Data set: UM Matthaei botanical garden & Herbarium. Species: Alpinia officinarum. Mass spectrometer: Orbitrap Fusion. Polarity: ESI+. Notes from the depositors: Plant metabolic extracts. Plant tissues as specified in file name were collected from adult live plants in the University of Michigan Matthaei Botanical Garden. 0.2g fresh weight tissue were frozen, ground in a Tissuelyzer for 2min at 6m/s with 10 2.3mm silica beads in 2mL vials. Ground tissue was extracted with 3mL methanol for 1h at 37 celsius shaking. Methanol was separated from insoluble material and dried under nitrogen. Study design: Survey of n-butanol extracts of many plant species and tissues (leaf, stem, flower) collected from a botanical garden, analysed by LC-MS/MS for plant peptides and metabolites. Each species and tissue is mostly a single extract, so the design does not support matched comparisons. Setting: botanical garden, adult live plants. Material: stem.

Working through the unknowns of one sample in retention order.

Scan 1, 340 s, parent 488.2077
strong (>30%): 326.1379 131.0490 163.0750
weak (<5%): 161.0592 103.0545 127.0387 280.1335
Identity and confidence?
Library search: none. Tentative formulas, best first: C29H30NO6+ (94% of fragment height).

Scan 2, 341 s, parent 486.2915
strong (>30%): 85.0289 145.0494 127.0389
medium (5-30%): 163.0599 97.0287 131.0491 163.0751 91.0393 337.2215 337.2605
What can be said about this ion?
Tentatively CCCCCCCCCOC1OC(CO)C(OC2OC(CO)C(O)C(O)C2O)C(O)C1O or a related isomer (C21H40O11, [M+NH4]+). Likely class: Fatty Acyls. (p = 0.51).
Peak assignments: 85.0289 C4H5O2+ | 91.0393 C3H7O3+ | 97.0287 C5H5O2+ | 127.0389 C6H7O3+ | 131.0491 C9H7O+ | 145.0494 C6H9O4+ | 163.0599 C6H11O5+ | 163.0751 C10H11O2+ | 337.2215 C16H33O7+
Structure candidates for C21H40O11 [M+NH4]+, most likely first: CCCCCCCCCOC1OC(CO)C(OC2OC(CO)C(O)C(O)C2O)C(O)C1O 14% | other 86%

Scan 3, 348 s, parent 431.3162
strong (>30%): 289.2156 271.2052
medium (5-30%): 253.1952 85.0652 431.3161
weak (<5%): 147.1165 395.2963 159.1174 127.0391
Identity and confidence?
Ion C27H43O4+, likely [M+H]+ of C27H42O4; structure open. (p = 0.89).
Peak assignments: 85.0652 C5H9O+ | 253.1952 C19H25+ | 271.2052 C19H27O+ | 289.2156 C19H29O2+ | 431.3161 C27H43O4+ precursor
Structure candidates for C27H42O4 [M+H]+, most likely first: 1beta-Hydroxycrabbogenin, C=C1CCC2(OC1)OC1CC3C4CCC5CC(O)CC(O)C5(C)C4CCC3(C)C1C2C 10% | CC1C2C(CC3C4CCC5CC(O)CCC5(C)C4C=CC32C)OC12CCC(C)(O)CO2 3% | other 87%
